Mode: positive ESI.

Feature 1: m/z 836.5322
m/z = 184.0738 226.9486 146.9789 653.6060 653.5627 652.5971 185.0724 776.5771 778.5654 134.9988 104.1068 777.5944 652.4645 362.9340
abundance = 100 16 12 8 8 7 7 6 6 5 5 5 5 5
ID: Tentatively the lipid PC 38:7;O2 (C46H78NO10P, [M+H]+). This scan alone may not settle the call. (p = 0.50). RT 7.9 min.
Annotated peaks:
  104.1068: C5H14NO+

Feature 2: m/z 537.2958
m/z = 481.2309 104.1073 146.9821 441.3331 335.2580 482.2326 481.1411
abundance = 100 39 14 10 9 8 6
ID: Neutral losses: C4H8 to 481.2309. By mass alone: 104.1073 C5H14NO+. Often a marker: 104.1073 (choline); isomers are possible. No formula scored well. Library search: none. RT 5.5 min.

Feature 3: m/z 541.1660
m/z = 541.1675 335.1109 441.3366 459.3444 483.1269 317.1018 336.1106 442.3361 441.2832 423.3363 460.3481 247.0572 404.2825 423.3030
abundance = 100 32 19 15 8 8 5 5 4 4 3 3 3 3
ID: Ion formula probably C26H30NaO11+. RT 5.3 min.

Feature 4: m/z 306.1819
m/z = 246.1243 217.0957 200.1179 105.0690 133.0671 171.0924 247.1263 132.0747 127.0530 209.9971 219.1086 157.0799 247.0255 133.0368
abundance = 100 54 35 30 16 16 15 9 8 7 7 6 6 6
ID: C16H24N3O3+; most likely C16H23N3O3 as [M+H]+. No structure assigned. (p = 0.89). RT 3.6 min.
Annotated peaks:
  246.1243: C13H16N3O2+ loss of C3H8O
  217.0957: C12H13N2O2+ loss of C4H11NO
  200.1179: C12H14N3+
  171.0924: C11H11N2+
  127.0530: C10H7+
  105.0690: C8H9+

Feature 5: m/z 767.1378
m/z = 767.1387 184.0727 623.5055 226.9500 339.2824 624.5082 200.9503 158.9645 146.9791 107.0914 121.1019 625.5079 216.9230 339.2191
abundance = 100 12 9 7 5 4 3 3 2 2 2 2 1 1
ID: By mass alone: 121.1019 C9H13+. No formula scored well. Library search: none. RT 8.8 min.

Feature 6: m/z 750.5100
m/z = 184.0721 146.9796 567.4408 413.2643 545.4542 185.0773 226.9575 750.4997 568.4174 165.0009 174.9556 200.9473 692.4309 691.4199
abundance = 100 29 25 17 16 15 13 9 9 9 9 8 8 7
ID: Probably PC 34:5;O, C42H74NO9P, as [M+H-H2O]+. (p = 0.76). RT 8.5 min.
Annotated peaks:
  750.4997: precursor
  692.4309: C38H63NO8P+ loss of C4H10
  545.4542: C35H61O4+
  184.0721: C5H15NO4P+

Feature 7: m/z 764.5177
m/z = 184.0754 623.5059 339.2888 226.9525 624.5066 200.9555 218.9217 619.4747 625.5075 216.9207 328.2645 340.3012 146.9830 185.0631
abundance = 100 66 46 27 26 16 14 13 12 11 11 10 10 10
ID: Ion formula probably C43H75NO8P+. Likely class: Glycerophospholipids. (p = 0.87). RT 8.8 min.
Annotated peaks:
  623.5059: C41H67O4+
  340.3012: C24H38N+
  339.2888: C21H39O3+
  328.2645: C22H34NO+
  184.0754: C12H10NO+
  146.9830: C4H4O4P+

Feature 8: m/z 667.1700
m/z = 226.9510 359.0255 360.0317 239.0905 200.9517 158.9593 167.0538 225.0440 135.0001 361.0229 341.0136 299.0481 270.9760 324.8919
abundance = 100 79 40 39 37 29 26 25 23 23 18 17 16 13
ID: Reads as siloxane background ion. This scan alone may not settle the call. (p = 0.80). RT 10.3 min.

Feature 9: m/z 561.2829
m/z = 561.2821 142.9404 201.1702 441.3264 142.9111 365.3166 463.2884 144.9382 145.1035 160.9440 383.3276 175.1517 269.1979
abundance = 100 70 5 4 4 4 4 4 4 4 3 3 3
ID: Ion formula probably C29H46NaO7S+. Another ion of the same compound would help confirm this. (p = 0.71). RT 5.0 min.
Annotated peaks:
  561.2821: precursor
  175.1517: C10H23S+
  145.1035: C8H17S+
  142.9404: C2NaO4S+

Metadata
Source given for the study: animalia
Mass spectrometer: maXis
Preparation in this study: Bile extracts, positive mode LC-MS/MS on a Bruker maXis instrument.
Material: bile
Method: positive mode LC-MS/MS, maXis
Study: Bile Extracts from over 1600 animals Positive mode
